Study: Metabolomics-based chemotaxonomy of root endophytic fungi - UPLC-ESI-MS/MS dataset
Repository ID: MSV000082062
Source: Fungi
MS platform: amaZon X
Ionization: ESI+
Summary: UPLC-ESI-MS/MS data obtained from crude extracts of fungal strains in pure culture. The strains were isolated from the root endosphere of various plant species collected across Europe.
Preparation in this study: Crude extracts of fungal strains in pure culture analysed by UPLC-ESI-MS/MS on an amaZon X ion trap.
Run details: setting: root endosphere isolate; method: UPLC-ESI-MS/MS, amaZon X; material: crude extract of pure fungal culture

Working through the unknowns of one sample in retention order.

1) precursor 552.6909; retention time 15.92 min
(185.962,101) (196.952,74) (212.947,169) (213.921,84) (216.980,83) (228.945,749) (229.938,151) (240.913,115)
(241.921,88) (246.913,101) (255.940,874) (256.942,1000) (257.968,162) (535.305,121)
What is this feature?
Reads as inorganic or metal-containing ion. (p = 0.65)

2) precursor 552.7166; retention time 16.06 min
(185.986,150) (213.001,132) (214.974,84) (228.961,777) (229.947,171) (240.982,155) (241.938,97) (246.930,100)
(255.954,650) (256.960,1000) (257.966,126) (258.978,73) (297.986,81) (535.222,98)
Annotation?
Reads as inorganic or metal-containing ion. (p = 0.65)
